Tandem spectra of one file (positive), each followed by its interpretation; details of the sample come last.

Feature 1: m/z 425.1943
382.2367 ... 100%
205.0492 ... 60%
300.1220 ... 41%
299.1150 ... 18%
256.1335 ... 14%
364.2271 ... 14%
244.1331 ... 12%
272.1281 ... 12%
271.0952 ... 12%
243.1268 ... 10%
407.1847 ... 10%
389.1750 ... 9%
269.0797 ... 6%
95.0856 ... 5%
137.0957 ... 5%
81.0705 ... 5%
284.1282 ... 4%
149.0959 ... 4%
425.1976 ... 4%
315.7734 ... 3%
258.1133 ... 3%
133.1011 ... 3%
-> Tentative composition C25H29O6+. This ion alone may not settle the call. Much of the strong signal is not assigned to this ion. Elutes at 543 s.

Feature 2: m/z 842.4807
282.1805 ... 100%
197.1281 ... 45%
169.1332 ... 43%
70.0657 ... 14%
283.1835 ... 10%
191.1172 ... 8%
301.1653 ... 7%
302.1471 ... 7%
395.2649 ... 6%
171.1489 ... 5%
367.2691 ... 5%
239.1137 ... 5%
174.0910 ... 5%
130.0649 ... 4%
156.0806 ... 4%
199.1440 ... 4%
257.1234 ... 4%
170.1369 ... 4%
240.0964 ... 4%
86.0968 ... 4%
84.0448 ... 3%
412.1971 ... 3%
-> By mass alone: 171.1489 C9H19N2O+, 70.0657 C4H8N+. Elutes at 552 s.

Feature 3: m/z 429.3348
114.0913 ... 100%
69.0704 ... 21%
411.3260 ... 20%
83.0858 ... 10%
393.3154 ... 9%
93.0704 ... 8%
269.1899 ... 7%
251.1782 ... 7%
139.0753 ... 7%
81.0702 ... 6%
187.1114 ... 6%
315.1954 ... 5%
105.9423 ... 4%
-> Assigned ions: 411.3260 C28H43O2+, 393.3154 C28H41O+, 83.0858 C6H11+, 69.0704 C5H9+. Tentative composition C28H45O3+. Much of the strong signal is not assigned to this ion. Elutes at 584 s.

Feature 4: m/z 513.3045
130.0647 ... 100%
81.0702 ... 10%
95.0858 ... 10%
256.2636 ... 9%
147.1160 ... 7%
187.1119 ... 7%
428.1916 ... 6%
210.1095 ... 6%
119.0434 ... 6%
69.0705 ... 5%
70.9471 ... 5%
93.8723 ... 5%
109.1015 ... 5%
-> By mass alone: 147.1160 C11H15+, 130.0647 C9H8N+, 95.0858 C7H11+, 81.0702 C6H9+, 69.0705 C5H9+. Elutes at 589 s.

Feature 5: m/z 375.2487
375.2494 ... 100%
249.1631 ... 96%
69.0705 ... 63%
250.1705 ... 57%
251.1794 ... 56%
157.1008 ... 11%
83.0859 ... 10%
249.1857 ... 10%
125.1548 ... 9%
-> The ion is C21H36NaO4+. This ion alone may not settle the call. Elutes at 623 s.

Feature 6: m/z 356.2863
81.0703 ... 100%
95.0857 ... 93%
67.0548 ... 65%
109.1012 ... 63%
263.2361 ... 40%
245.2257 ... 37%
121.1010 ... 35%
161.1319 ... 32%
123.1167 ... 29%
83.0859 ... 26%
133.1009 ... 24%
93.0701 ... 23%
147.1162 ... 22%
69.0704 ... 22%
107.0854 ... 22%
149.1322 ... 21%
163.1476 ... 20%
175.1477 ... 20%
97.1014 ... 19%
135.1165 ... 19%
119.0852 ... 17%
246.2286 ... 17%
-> Likely the lipid MG 18:2 (C21H38O4, [M+H]+). What was isolated is the M+1 isotope of that ion. Elutes at 631 s.

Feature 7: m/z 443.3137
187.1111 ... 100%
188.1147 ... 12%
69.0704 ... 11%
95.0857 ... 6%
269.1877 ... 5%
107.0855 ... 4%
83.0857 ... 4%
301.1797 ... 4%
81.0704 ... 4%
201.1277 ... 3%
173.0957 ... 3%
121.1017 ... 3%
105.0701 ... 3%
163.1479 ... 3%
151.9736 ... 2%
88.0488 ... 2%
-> Fragment formulas: 187.1111 C13H15O+, 69.0704 C5H9+. Tentative composition C28H43O4+. Elutes at 653 s.

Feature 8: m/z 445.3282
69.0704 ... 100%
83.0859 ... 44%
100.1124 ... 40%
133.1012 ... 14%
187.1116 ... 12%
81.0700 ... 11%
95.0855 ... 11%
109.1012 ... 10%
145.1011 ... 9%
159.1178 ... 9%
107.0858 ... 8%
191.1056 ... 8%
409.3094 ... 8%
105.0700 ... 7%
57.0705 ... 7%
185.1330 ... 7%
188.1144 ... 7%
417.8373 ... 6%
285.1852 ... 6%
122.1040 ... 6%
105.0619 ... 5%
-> Ion C28H45O4+, likely [M+H]+ of C28H44O4; structure open. A better scan would help confirm this. Elutes at 663 s.

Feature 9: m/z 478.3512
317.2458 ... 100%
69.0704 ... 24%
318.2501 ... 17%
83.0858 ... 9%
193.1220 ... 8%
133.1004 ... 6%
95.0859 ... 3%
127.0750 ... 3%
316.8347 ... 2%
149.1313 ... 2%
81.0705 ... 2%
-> Tentative composition C28H48NO5+. Elutes at 672 s.

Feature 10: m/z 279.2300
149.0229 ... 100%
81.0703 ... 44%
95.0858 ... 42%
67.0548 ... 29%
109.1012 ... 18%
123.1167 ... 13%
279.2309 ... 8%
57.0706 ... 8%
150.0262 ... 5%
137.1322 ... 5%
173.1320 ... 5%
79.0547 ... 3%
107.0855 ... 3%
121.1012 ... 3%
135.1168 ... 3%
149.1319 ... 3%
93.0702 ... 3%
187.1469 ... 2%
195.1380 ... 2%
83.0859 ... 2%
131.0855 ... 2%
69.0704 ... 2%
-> The ion is C18H31O2+. Likely class: Fatty Acyls. Elutes at 677 s.

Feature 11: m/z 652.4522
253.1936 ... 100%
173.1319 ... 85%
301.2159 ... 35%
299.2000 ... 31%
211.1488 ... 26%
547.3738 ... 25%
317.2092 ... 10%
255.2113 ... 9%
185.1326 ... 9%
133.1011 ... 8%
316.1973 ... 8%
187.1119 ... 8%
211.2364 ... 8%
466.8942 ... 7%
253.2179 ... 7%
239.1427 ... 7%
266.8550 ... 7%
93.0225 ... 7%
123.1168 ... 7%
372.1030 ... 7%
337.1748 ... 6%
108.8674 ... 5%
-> Peaks explained: 301.2159 C20H29O2+, 299.2000 C20H27O2+, 173.1319 C13H17+. Ion C40H62NO6+, likely [M+NH4]+ of C40H58O6; structure open. Elutes at 699 s.

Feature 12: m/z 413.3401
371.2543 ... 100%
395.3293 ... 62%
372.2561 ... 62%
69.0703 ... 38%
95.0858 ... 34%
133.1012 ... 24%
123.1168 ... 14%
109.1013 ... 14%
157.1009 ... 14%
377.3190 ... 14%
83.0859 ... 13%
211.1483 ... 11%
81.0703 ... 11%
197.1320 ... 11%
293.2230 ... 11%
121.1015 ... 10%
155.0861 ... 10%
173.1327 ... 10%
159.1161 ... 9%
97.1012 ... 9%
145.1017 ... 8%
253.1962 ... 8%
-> The ion is C28H45O2+. A better scan would help confirm this. Elutes at 702 s.
Ranked candidates for C28H44O2 [M+H]+: 1alpha-hydroxyvitamin D2, C=C1C(=CC=C2CCCC3(C)C2CCC3C(C)C=CC(C)C(C)C)CC(O)CC1O 0.09 | 3beta-hydroxyergosta-8,24(28)-dien-7-one, C=C(CCC(C)C1CCC2C3=C(CCC21C)C1(C)CCC(O)CC1CC3=O)C(C)C 0.04 | none of these 0.87

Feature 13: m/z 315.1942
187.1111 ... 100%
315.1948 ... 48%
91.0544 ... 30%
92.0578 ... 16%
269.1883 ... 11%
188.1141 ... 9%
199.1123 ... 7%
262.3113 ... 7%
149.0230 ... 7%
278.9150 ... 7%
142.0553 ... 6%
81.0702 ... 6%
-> Main product ions: 187.1111 C13H15O+, 91.0544 C7H7+. Tentatively CC(C)c1ccc2c(c1)C(=O)CC1C(C)(C(=O)O)CCCC21C (C20H26O3, [M+H]+). Likely class: Prenol lipids. Elutes at 709 s.
Ranked candidates for C20H26O3 [M+H]+: CC(C)c1ccc2c(c1)C(=O)CC1C(C)(C(=O)O)CCCC21C 0.68 | CC(C)c1ccc2c(c1)CC(=O)C1C(C)(C(=O)O)CCCC21C 0.06 | CC(C)c1ccc2c(c1)C(=O)CC1C(C)(OC=O)CCCC21C 0.05 | none of these 0.21

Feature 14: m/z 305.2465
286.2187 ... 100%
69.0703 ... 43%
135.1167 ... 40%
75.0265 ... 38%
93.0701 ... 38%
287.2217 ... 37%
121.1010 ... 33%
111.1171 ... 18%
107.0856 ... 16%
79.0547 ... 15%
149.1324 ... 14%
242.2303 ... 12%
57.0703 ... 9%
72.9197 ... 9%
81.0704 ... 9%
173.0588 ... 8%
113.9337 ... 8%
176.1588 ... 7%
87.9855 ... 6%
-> Fragment formulas: 135.1167 C10H15+, 121.1010 C9H13+, 111.1171 C8H15+, 107.0856 C8H11+, 93.0701 C7H9+, 69.0703 C5H9+. Tentative composition C20H33O2+. Elutes at 720 s.

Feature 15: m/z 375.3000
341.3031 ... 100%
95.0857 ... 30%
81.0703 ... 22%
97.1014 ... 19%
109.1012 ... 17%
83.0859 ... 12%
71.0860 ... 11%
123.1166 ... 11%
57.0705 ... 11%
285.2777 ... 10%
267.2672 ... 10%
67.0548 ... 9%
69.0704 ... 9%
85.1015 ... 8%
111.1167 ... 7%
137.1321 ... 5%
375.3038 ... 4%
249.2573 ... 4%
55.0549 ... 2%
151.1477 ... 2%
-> By mass alone: 123.1166 C9H15+, 109.1012 C8H13+, 97.1014 C7H13+, 95.0857 C7H11+, 83.0859 C6H11+, 81.0703 C6H9+, 71.0860 C5H11+, 57.0705 C4H9+. Elutes at 739 s.

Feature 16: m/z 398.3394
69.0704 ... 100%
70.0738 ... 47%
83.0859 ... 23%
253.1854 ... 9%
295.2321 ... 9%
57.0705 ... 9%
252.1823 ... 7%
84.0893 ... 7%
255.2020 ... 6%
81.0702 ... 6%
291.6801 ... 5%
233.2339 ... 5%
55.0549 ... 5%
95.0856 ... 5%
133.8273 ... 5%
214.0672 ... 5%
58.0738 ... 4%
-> By mass alone: 83.0859 C6H11+, 81.0702 C6H9+, 69.0704 C5H9+, 57.0705 C4H9+. Elutes at 784 s.

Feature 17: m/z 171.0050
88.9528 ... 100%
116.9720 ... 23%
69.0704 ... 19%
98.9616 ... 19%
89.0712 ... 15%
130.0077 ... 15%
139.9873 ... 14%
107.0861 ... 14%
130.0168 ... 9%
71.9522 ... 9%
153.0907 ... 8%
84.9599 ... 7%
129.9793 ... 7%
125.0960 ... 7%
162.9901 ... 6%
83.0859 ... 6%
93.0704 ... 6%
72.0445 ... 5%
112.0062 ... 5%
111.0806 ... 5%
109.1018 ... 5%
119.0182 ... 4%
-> The ion is C8H4NaO3+. This ion alone may not settle the call. Much of the strong signal is not assigned to this ion. Elutes at 852 s.

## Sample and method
The study covers: Bacteria, Fungi
Instrument: Q Exactive Plus
Material: building material coupon swab
Setting: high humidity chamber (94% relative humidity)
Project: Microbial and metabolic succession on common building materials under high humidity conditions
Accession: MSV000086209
